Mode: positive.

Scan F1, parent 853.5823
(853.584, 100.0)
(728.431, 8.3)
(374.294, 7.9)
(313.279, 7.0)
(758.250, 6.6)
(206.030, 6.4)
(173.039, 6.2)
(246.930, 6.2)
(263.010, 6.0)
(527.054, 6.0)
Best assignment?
Best ion formula, uncertain: C42H86NaO15+. Another ion of the same compound would help confirm this. Elutes at 357 s.

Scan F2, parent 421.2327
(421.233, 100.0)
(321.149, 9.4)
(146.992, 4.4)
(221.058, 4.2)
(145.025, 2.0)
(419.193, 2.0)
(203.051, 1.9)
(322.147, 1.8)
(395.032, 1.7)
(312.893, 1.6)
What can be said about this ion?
Best ion formula, uncertain: C18H39NaO7P+. Elutes at 357 s.

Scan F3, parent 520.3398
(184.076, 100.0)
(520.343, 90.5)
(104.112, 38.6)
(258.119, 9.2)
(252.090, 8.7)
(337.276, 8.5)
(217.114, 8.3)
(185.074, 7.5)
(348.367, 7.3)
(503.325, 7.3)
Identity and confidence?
Tentatively the lipid LPC 18:2 (C26H50NO7P, [M+H]+). (p = 0.66). Elutes at 351 s.

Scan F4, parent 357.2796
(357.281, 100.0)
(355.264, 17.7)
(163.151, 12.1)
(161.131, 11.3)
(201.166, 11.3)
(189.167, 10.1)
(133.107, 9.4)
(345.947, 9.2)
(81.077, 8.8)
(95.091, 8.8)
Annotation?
Best ion formula, uncertain: C24H37O2+. Elutes at 309 s.

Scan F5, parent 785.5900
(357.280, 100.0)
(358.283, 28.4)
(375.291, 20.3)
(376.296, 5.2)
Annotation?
Ion formula C48H81O8+; adduct and structure open. This scan alone may not settle the call. (p = 0.98). Elutes at 313 s.

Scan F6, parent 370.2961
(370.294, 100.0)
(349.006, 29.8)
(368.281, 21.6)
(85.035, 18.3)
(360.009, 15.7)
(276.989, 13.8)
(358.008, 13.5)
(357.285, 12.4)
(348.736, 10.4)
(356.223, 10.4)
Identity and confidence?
Best ion formula, uncertain: C21H40NO4+. This scan alone may not settle the call. Elutes at 314 s.

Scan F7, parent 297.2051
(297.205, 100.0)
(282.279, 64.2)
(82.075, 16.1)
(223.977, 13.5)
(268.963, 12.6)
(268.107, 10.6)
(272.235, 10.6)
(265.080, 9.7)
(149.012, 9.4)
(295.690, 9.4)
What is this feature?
Ion formula C15H30NaO4+; adduct and structure open. Another ion of the same compound would help confirm this. Elutes at 333 s.

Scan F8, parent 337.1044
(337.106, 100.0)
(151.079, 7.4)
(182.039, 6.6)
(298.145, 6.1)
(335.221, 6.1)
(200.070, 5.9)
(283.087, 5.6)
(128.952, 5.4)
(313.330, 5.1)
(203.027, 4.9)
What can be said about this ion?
Ion formula C18H18NaO5+; adduct and structure open. Another ion of the same compound would help confirm this. Elutes at 351 s.

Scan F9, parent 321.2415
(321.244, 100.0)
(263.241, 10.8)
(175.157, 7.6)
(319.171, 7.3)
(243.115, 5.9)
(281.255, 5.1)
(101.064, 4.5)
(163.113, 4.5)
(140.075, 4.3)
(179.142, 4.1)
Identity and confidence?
Best ion formula, uncertain: C20H33O3+. This scan alone may not settle the call. Elutes at 358 s.

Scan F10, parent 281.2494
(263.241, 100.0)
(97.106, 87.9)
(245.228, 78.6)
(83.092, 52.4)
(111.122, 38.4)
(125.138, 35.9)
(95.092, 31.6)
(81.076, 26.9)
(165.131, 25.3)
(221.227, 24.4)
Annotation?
Precursor loses 2 H2O to 245.228, C2H4O2 to 221.227. Ion formula C18H33O2+; adduct and structure open. This scan alone may not settle the call. Some main peaks are unassigned, so the spectrum may be mixed. Elutes at 358 s.

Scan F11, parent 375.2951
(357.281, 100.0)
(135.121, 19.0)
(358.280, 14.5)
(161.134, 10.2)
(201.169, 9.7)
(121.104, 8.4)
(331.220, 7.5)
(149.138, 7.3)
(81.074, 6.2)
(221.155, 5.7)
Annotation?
Formula candidates: C21H43O3S+ (22% of fragment height). Elutes at 309 s.

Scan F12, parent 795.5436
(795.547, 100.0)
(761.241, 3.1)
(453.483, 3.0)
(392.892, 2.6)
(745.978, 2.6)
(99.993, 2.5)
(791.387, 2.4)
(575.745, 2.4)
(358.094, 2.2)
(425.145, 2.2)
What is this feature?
Ion formula C39H80NaO14+; adduct and structure open. Another ion of the same compound would help confirm this. Elutes at 341 s.

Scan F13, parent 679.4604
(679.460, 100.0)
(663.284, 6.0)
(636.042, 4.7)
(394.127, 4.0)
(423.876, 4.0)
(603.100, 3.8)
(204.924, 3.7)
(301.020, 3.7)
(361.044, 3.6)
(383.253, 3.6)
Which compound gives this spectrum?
Best ion formula, uncertain: C33H68NaO12+. Another ion of the same compound would help confirm this. Elutes at 307 s.

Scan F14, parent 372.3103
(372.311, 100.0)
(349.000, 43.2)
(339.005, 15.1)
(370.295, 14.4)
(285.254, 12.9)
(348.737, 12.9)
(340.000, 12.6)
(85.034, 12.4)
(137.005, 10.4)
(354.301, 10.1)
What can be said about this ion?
Precursor loses H2O to 354.301. Best ion formula, uncertain: C21H42NO4+. Elutes at 331 s.

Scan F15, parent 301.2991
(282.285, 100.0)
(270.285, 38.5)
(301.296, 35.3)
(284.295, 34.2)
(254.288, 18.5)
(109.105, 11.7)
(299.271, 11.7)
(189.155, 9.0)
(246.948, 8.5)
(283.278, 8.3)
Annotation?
No annotation. Elutes at 342 s.

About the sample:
Organism: Homo sapiens
Acquired on: impact
Material: feces
Time: day 24
Extract: ethanol-water (9:1)
Method: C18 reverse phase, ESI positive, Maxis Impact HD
Clinical group: healthy
Data set: Malawi Legume Study
MassIVE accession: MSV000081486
